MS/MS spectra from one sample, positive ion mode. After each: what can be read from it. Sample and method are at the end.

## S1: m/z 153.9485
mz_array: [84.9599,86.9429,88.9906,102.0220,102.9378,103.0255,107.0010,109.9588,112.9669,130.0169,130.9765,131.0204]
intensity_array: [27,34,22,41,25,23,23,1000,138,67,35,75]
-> Reads as inorganic or metal-containing ion. (p = 0.80). Observed at 35 s.

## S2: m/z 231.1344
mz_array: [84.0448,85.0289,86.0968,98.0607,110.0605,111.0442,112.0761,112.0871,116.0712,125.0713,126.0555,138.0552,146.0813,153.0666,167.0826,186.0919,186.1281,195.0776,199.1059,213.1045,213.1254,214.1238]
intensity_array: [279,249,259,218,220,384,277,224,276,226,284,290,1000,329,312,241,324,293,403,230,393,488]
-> Best ion formula, uncertain: C10H19N2O4+. (p = 0.59). Observed at 40 s.
Fragment ions: 167.0826: C8H11N2O2+ | 153.0666: C7H9N2O2+ | 146.0813: C6H12NO3+ | 138.0552: C7H8NO2+ | 126.0555: C6H8NO2+ | 125.0713: C6H9N2O+ | 116.0712: C5H10NO2+ | 112.0761: C6H10NO+ | 111.0442: C6H7O2+ | 110.0605: C6H8NO+ | 98.0607: C5H8NO+ | 86.0968: C5H12N+ | 85.0289: C4H5O2+ | 84.0448: C4H6NO+

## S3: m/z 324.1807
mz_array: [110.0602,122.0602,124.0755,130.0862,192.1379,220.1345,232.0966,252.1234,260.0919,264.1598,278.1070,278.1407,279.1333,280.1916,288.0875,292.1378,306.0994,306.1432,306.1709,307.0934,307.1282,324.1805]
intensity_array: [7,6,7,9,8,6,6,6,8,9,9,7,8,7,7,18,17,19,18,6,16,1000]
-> The ion is C17H26NO5+. Another ion of the same compound would help confirm this. Observed at 44 s.

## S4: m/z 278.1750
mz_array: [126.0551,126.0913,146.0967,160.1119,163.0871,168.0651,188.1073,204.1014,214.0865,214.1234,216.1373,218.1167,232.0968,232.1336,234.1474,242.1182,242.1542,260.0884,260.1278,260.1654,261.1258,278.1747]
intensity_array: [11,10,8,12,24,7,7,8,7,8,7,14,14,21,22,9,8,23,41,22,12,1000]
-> Best ion formula, uncertain: C16H24NO3+. Observed at 45 s.

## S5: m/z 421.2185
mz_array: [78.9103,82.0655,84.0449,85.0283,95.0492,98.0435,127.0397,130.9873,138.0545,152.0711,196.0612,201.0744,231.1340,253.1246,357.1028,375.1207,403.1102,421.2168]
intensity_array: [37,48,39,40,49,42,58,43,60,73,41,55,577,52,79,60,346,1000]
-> Fragments with one fitting formula: 152.0711 C8H10NO2+, 127.0397 C6H7O3+, 95.0492 C6H7O+, 85.0283 C4H5O2+, 84.0449 C4H6NO+, 82.0655 C5H8N+. Observed at 77 s.

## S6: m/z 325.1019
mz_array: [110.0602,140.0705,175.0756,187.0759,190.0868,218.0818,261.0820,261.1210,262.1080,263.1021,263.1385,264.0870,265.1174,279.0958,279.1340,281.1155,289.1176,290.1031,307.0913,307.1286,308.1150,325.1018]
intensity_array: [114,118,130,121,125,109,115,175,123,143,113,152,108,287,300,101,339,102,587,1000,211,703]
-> Best ion formula, uncertain: C14H17N2O7+. The call may need more than this one scan. Observed at 104 s.

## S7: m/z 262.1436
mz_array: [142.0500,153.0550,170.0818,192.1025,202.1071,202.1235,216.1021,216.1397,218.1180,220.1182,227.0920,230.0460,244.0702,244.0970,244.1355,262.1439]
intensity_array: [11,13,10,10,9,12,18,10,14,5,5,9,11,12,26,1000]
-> Best ion formula, uncertain: C15H20NO3+. (p = 0.75). Observed at 116 s.
Fragment ions: 262.1439: C15H20NO3+ precursor | 218.1180: C13H16NO2+ | 216.1021: C13H14NO2+ | 202.1235: C13H16NO+ | 192.1025: C11H14NO2+ | 170.0818: C8H12NO3+ | 153.0550: C8H9O3+ | 142.0500: C6H8NO3+

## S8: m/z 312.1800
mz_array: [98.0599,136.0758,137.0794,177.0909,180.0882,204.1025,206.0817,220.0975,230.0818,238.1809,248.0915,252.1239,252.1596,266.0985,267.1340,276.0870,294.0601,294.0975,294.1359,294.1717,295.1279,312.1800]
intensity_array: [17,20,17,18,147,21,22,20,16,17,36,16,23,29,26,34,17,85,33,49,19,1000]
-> Losses from the precursor: C2H4O2 to 252.1596, C2H2O3 to 238.1809. Fragments with one fitting formula: 136.0758 C8H10NO+. Observed at 123 s.

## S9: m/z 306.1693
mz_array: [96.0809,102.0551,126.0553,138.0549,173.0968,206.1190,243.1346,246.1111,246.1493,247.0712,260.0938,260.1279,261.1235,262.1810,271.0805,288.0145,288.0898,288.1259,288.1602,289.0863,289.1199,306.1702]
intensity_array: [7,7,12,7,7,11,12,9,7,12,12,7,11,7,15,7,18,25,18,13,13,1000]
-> Losses from the precursor: C2H6O to 260.1279, C2H4O2 to 246.1493. Fragments with one fitting formula: 126.0553 C6H8NO2+, 102.0551 C4H8NO2+, 96.0809 C6H10N+. Observed at 125 s.

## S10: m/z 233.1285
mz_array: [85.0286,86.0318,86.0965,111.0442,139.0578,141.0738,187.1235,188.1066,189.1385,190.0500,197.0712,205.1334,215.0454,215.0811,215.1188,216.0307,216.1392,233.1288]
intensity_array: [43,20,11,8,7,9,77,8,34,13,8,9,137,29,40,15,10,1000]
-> The ion is C13H17N2O2+. Observed at 128 s.

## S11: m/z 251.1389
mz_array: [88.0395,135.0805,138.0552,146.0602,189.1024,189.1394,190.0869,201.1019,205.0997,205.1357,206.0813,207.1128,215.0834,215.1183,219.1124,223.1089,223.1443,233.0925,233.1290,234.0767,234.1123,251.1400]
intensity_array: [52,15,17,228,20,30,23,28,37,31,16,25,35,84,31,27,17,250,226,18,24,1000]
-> C13H19N2O3+; most likely C13H18N2O3 as [M+H]+. No structure assigned. (p = 0.79). Observed at 133 s.
Fragment ions: 251.1400: C13H19N2O3+ precursor | 234.1123: C13H16NO3+ | 233.1290: C13H17N2O2+ | 223.1443: C12H19N2O2+ | 223.1089: C11H15N2O3+ | 219.1124: C12H15N2O2+ | 215.1183: C13H15N2O+ | 207.1128: C11H15N2O2+ | 206.0813: C11H12NO3+ | 201.1019: C12H13N2O+ | 190.0869: C11H12NO2+ | 189.1394: C12H17N2+ | 189.1024: C11H13N2O+ | 146.0602: C9H8NO+ | 138.0552: C7H8NO2+ | 135.0805: C9H11O+ | 88.0395: C3H6NO2+

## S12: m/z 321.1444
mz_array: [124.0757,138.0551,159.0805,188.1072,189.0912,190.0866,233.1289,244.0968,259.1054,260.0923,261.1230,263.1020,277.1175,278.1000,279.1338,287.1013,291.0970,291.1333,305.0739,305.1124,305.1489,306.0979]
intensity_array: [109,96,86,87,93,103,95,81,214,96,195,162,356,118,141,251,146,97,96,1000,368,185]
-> Best ion formula, uncertain: C16H21N2O5+. This scan alone may not settle the call. (p = 0.73). Observed at 133 s.
Fragment ions: 305.1124: C15H17N2O5+ | 291.1333: C15H19N2O4+ | 291.0970: C14H15N2O5+ | 279.1338: C14H19N2O4+ | 277.1175: C14H17N2O4+ | 263.1020: C13H15N2O4+ | 261.1230: C14H17N2O3+ | 260.0923: C14H14NO4+ | 244.0968: C14H14NO3+ | 233.1289: C13H17N2O2+ | 190.0866: C11H12NO2+ | 189.0912: C12H13O2+ | 188.1072: C12H14NO+ | 159.0805: C11H11O+ | 138.0551: C7H8NO2+ | 124.0757: C7H10NO+

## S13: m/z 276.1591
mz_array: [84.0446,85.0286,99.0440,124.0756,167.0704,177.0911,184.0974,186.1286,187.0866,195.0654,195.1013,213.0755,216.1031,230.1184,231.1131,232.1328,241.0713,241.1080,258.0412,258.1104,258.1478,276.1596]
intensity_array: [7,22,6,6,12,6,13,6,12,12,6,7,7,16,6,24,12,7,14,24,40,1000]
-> Best ion formula, uncertain: C16H22NO3+. Observed at 136 s.

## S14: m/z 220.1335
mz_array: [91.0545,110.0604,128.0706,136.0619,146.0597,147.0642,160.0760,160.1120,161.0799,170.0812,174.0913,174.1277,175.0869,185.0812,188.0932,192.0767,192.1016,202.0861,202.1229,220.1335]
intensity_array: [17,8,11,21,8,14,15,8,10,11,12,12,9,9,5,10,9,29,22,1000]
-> The ion is C13H18NO2+. (p = 0.92). Observed at 137 s.
Fragment ions: 220.1335: C13H18NO2+ precursor | 202.1229: C13H16NO+ | 192.1016: C11H14NO2+ | 174.1277: C12H16N+ | 174.0913: C11H12NO+ | 160.1120: C11H14N+ | 160.0760: C10H10NO+ | 146.0597: C9H8NO+ | 128.0706: C6H10NO2+ | 110.0604: C6H8NO+ | 91.0545: C7H7+

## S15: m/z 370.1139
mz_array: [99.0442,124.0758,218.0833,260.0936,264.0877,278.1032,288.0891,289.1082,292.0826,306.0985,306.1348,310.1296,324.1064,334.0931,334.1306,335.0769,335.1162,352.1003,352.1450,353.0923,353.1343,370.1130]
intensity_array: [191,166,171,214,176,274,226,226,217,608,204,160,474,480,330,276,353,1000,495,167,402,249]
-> Best ion formula, uncertain: C16H20NO9+. Observed at 141 s.

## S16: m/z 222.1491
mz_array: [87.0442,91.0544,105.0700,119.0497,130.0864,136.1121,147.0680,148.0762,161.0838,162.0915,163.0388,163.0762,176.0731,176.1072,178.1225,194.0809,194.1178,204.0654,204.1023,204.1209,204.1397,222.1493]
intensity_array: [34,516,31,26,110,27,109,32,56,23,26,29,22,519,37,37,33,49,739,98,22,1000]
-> The ion is C13H20NO2+. (p = 1.00). Observed at 151 s.
Fragment ions: 222.1493: C13H20NO2+ precursor | 194.1178: C11H16NO2+ | 178.1225: C11H16NO+ | 176.1072: C11H14NO+ | 148.0762: C9H10NO+ | 147.0680: C9H9NO+• | 130.0864: C6H12NO2+ | 105.0700: C8H9+ | 91.0544: C7H7+ | 87.0442: C4H7O2+

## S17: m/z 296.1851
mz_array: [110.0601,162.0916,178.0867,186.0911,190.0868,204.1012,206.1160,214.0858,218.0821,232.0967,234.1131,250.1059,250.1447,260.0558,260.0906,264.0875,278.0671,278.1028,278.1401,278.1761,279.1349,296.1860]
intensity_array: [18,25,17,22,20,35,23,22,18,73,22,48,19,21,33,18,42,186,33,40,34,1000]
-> Best ion formula, uncertain: C16H26NO4+. Observed at 162 s.

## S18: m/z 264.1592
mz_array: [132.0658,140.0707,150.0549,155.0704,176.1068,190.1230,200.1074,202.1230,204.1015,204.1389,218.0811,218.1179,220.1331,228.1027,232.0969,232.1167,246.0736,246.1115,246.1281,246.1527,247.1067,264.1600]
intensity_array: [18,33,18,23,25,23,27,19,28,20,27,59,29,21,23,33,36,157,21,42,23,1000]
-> Best ion formula, uncertain: C15H22NO3+. Another ion of the same compound would help confirm this. Observed at 165 s.

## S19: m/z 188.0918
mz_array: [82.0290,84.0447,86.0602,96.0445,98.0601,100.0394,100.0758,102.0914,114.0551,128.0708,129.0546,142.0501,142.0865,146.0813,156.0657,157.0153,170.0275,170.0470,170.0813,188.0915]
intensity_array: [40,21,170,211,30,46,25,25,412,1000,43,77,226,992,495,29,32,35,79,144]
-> C8H14NO4+; most likely C8H13NO4 as [M+H]+. No structure assigned. This scan alone may not settle the call. (p = 0.83). Observed at 171 s.
Ranked candidates for C8H13NO4 [M+H]+: methyl (2S,4R)-1-acetyl-4-hydroxypyrrolidine-2-carboxylate, COC(=O)C1CC(O)CN1C(C)=O: 8% | methyl (Z)-2-acetamido-4-methoxybut-2-enoate, COCC=C(NC(C)=O)C(=O)OC: 6% | none of these: 86%
Fragment ions: 188.0915: C8H14NO4+ precursor | 170.0813: C8H12NO3+ | 156.0657: C7H10NO3+ | 146.0813: C6H12NO3+ | 142.0865: C7H12NO2+ | 142.0501: C6H8NO3+ | 129.0546: C6H9O3+ | 128.0708: C6H10NO2+ | 114.0551: C5H8NO2+ | 100.0394: C4H6NO2+ | 96.0445: C5H6NO+ | 86.0602: C4H8NO+ | 82.0290: C4H4NO+

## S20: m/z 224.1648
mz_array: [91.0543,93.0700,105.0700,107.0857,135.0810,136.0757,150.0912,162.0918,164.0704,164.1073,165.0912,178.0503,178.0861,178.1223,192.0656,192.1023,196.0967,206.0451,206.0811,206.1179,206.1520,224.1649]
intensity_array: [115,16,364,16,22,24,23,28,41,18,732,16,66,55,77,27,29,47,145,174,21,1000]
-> Best ion formula, uncertain: C13H22NO2+. (p = 0.88). Observed at 179 s.
Fragment ions: 224.1649: C13H22NO2+ precursor | 178.1223: C11H16NO+ | 165.0912: C10H13O2+ | 105.0700: C8H9+ | 91.0543: C7H7+

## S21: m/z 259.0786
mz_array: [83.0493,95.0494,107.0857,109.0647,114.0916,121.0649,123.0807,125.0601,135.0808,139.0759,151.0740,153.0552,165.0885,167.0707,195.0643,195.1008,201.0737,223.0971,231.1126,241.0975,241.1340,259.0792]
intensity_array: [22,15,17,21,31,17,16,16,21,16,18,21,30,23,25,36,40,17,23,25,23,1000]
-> Best ion formula, uncertain: C9H16NaO7+. Another ion of the same compound would help confirm this. (p = 0.69). Observed at 181 s.
Fragment ions: 259.0792: C9H16NaO7+ precursor | 201.0737: C7H14NaO5+ | 167.0707: C9H11O3+ | 153.0552: C8H9O3+ | 151.0740: C7H12NaO2+ | 139.0759: C8H11O2+ | 125.0601: C7H9O2+ | 123.0807: C8H11O+ | 121.0649: C8H9O+ | 109.0647: C7H9O+ | 107.0857: C8H11+ | 95.0494: C6H7O+ | 83.0493: C5H7O+

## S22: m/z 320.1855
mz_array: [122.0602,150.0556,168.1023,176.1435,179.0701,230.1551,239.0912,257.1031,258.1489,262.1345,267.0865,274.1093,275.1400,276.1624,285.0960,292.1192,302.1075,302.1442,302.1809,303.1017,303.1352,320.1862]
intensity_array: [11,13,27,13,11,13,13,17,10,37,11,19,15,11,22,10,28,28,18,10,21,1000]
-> The ion is C18H26NO4+. This scan alone may not settle the call. Observed at 183 s.

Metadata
Source given for the study: environmental samples
Acquired on: Q-Exactive
Preparation in this study: Dissolved organic matter extracts analysed by untargeted LC-MS/MS on a Q-Exactive instrument.
Study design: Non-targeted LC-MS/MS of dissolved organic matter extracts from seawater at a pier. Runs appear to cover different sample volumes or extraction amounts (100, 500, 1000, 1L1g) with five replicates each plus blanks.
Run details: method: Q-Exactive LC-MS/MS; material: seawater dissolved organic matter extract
Dataset: DOM Scripps Pier - 02162016
